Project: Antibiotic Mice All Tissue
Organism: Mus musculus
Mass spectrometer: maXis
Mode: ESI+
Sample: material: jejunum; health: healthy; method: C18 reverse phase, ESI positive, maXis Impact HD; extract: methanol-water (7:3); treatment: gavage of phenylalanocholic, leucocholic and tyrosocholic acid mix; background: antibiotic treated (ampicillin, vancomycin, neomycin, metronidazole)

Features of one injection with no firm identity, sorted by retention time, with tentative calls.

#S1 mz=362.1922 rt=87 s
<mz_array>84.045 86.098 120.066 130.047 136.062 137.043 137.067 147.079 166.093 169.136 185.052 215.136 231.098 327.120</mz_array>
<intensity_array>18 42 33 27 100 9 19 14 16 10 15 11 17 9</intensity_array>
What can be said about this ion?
Ion C15H28N3O7+, likely [M+H]+ of C15H27N3O7; structure open. Class: Polypeptides. This scan alone may not settle the call.
Fragment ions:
231.098 = C9H15N2O5+
137.043 = C4H9O5+
136.062 = C4H10NO4+
120.066 = C4H10NO3+
84.045 = C4H6NO+

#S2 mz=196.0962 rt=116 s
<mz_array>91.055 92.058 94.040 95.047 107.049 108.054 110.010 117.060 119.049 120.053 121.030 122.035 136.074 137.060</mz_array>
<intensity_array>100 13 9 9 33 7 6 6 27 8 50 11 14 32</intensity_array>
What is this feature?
Likely Tyrosine methyl ester, COC(=O)C(N)Cc1ccc(O)cc1 or a close isomer (C10H13NO3, [M+H]+). Class: Carboxylic acids and derivatives.
Fragment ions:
137.060 = C8H9O2+ (C2H5NO lost)
136.074 = C8H10NO+ (C2H4O2 lost)
119.049 = C8H7O+ (C2H7NO2 lost)
107.049 = C7H7O+ (C3H7NO2 lost)
91.055 = C7H7+
Possible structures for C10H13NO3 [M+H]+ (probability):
Tyrosine methyl ester, COC(=O)C(N)Cc1ccc(O)cc1 47%
other 53%

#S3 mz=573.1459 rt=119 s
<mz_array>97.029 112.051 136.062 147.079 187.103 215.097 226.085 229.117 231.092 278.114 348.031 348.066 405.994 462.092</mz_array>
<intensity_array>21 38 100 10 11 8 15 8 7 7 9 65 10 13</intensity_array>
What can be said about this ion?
Likely CpA, Nc1ccn(C2OC(CO)C(OP(=O)(O)OCC3OC(n4cnc5c(N)ncnc54)C(O)C3O)C2O)c(=O)n1 or a close isomer (C19H25N8O11P, [M+H]+).
Fragment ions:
97.029 = C5H5O2+
Possible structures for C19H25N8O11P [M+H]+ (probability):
CpA, Nc1ccn(C2OC(CO)C(OP(=O)(O)OCC3OC(n4cnc5c(N)ncnc54)C(O)C3O)C2O)c(=O)n1 10%
Nc1ccn(C2OC(COP(=O)(O)OC3C(CO)OC(n4cnc5c(N)ncnc54)C3O)C(O)C2O)c(=O)n1 9%
Nc1ccn(C2OC(CO)C(O)C2OP(=O)(O)OCC2OC(n3cnc4c(N)ncnc43)C(O)C2O)c(=O)n1 9%
Nc1ccn(C2OC(COP(=O)(O)OC3C(O)C(CO)OC3n3cnc4c(N)ncnc43)C(O)C2O)c(=O)n1 5%
other 67%

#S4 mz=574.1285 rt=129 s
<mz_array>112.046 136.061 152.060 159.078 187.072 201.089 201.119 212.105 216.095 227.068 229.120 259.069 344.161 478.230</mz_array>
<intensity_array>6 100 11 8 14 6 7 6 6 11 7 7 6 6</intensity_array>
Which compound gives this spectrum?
Tentative composition C19H25N7O12P+.
Possible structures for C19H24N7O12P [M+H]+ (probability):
Nc1ncnc2c1ncn2C1OC(CO)C(OP(=O)(O)OCC2OC(n3ccc(=O)[nH]c3=O)C(O)C2O)C1O 40%
other 60%

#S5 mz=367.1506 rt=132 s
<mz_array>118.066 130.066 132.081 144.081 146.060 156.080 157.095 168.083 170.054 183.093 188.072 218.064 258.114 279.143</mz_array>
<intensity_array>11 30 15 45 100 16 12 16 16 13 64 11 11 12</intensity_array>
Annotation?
Likely 1-beta-D-Glucopyranosyl-L-tryptophan, NC(Cc1cn(C2OC(CO)C(O)C(O)C2O)c2ccccc12)C(=O)O or a close isomer (C17H22N2O7, [M+H]+). Class: Nucleoside and nucleotide analogues.
Fragment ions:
258.114 = C15H16NO3+
218.064 = C8H12NO6+
188.072 = C11H10NO2+
183.093 = C12H11N2+
157.095 = C7H13N2O2+
156.080 = C11H10N+
146.060 = C9H8NO+
144.081 = C10H10N+
132.081 = C9H10N+
130.066 = C9H8N+
118.066 = C8H8N+
Possible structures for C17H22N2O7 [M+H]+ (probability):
1-beta-D-Glucopyranosyl-L-tryptophan, NC(Cc1cn(C2OC(CO)C(O)C(O)C2O)c2ccccc12)C(=O)O 33%
Tryptophan 2-C-mannoside, NC(Cc1c(C2OC(CO)C(O)C(O)C2O)[nH]c2ccccc12)C(=O)O 25%
NC(Cc1c[nH]c2ccccc12)C(=O)OC1C(O)OC(CO)C(O)C1O 5%
O=C(O)C(Cc1c[nH]c2ccccc12)NC1OC(CO)C(O)C(O)C1O 3%
other 34%

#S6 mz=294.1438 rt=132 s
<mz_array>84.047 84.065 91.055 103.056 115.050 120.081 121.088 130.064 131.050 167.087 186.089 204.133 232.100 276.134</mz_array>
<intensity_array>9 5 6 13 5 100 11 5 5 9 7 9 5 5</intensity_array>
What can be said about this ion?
Tentative composition C14H20N3O4+. This scan alone may not settle the call.
Fragment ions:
276.134 = C14H18N3O3+ (H2O lost)
167.087 = C13H11+
131.050 = C9H7O+
130.064 = C9H8N+
120.081 = C8H10N+
115.050 = C4H7N2O2+
103.056 = C8H7+
91.055 = C7H7+
Possible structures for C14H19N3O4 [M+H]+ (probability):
Gln-Phe, NC(=O)CCC(N)C(=O)NC(Cc1ccccc1)C(=O)O 42%
other 58%

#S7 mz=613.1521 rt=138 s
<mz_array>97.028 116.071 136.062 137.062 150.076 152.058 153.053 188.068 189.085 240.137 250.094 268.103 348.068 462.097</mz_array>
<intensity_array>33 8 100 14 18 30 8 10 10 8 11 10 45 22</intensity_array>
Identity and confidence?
[M+H]+ of C20H25N10O11P; a weak lead is Nc1nc2c(ncn2C2OC(CO)C(O)C2OP(=O)(O)OCC2OC(n3cnc4c(N)ncnc43)C(O)C2O)c(=O)[nH]1 or something close to it. Class: Purine nucleotides.
Fragment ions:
116.071 = C5H10NO2+
97.028 = C5H5O2+
Possible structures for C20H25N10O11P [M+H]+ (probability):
Nc1nc2c(ncn2C2OC(COP(=O)(O)OC3C(CO)OC(n4cnc5c(N)ncnc54)C3O)C(O)C2O)c(=O)[nH]1 20%
Nc1nc2c(ncn2C2OC(CO)C(OP(=O)(O)OCC3OC(n4cnc5c(N)ncnc54)C(O)C3O)C2O)c(=O)[nH]1 17%
Nc1nc2c(ncn2C2OC(CO)C(O)C2OP(=O)(O)OCC2OC(n3cnc4c(N)ncnc43)C(O)C2O)c(=O)[nH]1 14%
COC1OC(n2cnc3c(=O)[nH]c(N)nc32)C(O)C1OP(=O)(O)OCC1OC(n2cnc3c(N)ncnc32)C(O)C1O 4%
Nc1ncc2ncn(C3OC(COP(=O)(O)OC4C(O)C(CO)OC4n4cnc5c(=O)[nH]c(N)nc54)C(O)C3O)c2n1 3%
other 42%

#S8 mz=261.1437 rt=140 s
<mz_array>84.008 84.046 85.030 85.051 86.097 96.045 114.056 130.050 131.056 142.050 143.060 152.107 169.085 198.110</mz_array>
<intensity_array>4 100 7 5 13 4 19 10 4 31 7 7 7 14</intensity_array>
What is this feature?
Likely gamma-Glutamylleucine, CC(C)CC(NC(=O)CCC(N)C(=O)O)C(=O)O or a close isomer (C11H20N2O5, [M+H]+).
Fragment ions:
169.085 = C9H13O3+ (C2H8N2O2 lost)
152.107 = C9H14NO+
143.060 = C9H7N2+
142.050 = C6H8NO3+
130.050 = C5H8NO3+
114.056 = C5H8NO2+
96.045 = C5H6NO+
86.097 = C5H12N+
85.030 = C4H5O2+
84.046 = C4H6NO+
Possible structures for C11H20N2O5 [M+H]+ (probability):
gamma-Glutamylleucine, CC(C)CC(NC(=O)CCC(N)C(=O)O)C(=O)O 46%
gamma-Glu-Ile, CCC(C)C(NC(=O)CCC(N)C(=O)O)C(=O)O 5%
CC(C)CC(NC(CCC(N)=O)C(=O)O)C(=O)O 4%
Glu-Leu, CC(C)CC(NC(=O)C(N)CCC(=O)O)C(=O)O 3%
other 42%

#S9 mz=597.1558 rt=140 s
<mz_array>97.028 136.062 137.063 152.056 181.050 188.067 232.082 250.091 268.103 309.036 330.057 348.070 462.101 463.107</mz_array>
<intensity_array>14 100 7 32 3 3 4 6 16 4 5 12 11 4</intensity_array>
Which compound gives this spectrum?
[M+H]+ of C20H25N10O10P; a weak lead is Nc1ncnc2c1ncn2C1OC(COP(=O)(O)OC2C(CO)OC(n3cnc4c(N)ncnc43)C2O)C(O)C1O or something close to it. Class: Purine nucleotides.
Fragment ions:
97.028 = C5H5O2+
Possible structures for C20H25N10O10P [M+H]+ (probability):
Nc1ncnc2c1ncn2C1OC(COP(=O)(O)OC2C(CO)OC(n3cnc4c(N)ncnc43)C2O)C(O)C1O 32%
Nc1ncnc2c1ncn2C1OC(COP(=O)(O)OC2C(O)C(CO)OC2n2cnc3c(N)ncnc32)C(O)C1O 10%
Nc1ncnc2c1ncn2C1OC(COP(=O)(O)OCC2OC(n3cnc4c(N)ncnc43)C(O)C2O)C(O)C1O 4%
COC1OC(n2cnc3c(N)ncnc32)C(O)C1OP(=O)(O)OCC1OC(n2cnc3c(N)ncnc32)C(O)C1O 4%
other 50%

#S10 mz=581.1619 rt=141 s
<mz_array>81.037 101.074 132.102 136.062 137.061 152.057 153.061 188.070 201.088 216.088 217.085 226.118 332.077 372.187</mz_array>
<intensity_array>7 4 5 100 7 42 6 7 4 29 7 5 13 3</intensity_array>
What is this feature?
[M+H]+ of C20H25N10O9P; a weak lead is Nc1nc2c(ncn2C2CC(OP(=O)(O)OCC3OC(n4cnc5c(N)ncnc54)CC3O)C(CO)O2)c(=O)[nH]1 or something close to it.
Fragment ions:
137.061 = C8H9O2+
132.102 = C6H14NO2+
Possible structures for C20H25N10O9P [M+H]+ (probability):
Nc1nc2c(ncn2C2CC(OP(=O)(O)OCC3OC(n4cnc5c(N)ncnc54)CC3O)C(CO)O2)c(=O)[nH]1 23%
Nc1nc2c(ncn2C2CC(O)C(COP(=O)(O)OC3CC(n4cnc5c(N)ncnc54)OC3CO)O2)c(=O)[nH]1 21%
Nc1nc2c(ncn2C2CC(O)C(COP(=O)(O)OCC3OC(n4cnc5c(N)ncnc54)CC3O)O2)c(=O)[nH]1 6%
other 50%

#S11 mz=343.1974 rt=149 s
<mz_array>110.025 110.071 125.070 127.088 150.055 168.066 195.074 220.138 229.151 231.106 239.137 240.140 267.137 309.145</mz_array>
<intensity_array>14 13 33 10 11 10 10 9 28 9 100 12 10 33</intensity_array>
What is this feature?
Ion C15H27N4O5+, likely [M+H]+ of C15H26N4O5; structure open.
Fragment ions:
267.137 = C13H19N2O4+ (C2H8N2O lost)
168.066 = C8H10NO3+
150.055 = C8H8NO2+
127.088 = C6H11N2O+
125.070 = C6H9N2O+
110.071 = C5H8N3+
110.025 = C5H4NO2+

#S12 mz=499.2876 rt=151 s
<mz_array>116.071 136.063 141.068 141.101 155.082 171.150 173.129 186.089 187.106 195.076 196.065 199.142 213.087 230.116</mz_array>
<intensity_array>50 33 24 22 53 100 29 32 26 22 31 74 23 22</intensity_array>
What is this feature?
Tentative composition C22H39N6O7+. The call may need more than this one scan.
Fragment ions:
195.076 = C9H11N2O3+
173.129 = C8H17N2O2+
171.150 = C9H19N2O+
155.082 = C7H11N2O2+
141.101 = C7H13N2O+
141.068 = C11H9+
136.063 = C5H6N5+
116.071 = C5H10NO2+
Possible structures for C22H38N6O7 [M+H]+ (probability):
CC(C)C(N)C(=O)NC(C(=O)NCC(=O)N1CCCC1C(=O)NC(CCC(N)=O)C(=O)O)C(C)C (in silico) 11%
other 89%

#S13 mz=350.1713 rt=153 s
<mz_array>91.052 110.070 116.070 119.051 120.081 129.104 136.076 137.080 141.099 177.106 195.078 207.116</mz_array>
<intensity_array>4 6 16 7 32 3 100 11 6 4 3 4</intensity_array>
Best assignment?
[M+H]+ of C17H23N3O5; a weak lead is Ala-Tyr-Pro, CC(N)C(=O)NC(Cc1ccc(O)cc1)C(=O)N1CCCC1C(=O)O or something close to it.
Fragment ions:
136.076 = C8H10NO+
120.081 = C8H10N+
116.070 = C5H10NO2+
110.070 = C5H8N3+
Possible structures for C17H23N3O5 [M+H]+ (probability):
Ala-Tyr-Pro, CC(N)C(=O)NC(Cc1ccc(O)cc1)C(=O)N1CCCC1C(=O)O 25%
Tyr-Ala-Pro, CC(NC(=O)C(N)Cc1ccc(O)cc1)C(=O)N1CCCC1C(=O)O 14%
other 61%

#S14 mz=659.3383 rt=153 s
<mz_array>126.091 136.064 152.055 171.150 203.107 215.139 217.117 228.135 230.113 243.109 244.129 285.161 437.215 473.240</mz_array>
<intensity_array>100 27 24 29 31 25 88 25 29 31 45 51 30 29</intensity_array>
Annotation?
Tentative composition C27H47N8O11+. The call may need more than this one scan.
Fragment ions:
228.135 = C10H18N3O3+
215.139 = C10H19N2O3+
203.107 = C13H15O2+
171.150 = C9H19N2O+
126.091 = C7H12NO+

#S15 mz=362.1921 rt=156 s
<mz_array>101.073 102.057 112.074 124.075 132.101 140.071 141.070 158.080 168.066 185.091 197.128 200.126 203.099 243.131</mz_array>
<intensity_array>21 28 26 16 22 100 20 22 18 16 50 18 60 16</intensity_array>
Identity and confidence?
Tentative composition C15H28N3O7+. Another ion of the same compound would help confirm this.
Fragment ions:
243.131 = C11H19N2O4+
197.128 = C10H17N2O2+
185.091 = C8H13N2O3+
168.066 = C8H10NO3+
158.080 = C7H12NO3+
141.070 = C11H9+
140.071 = C7H10NO2+
132.101 = C6H14NO2+
124.075 = C7H10NO+
112.074 = C6H10NO+
101.073 = C4H9N2O+
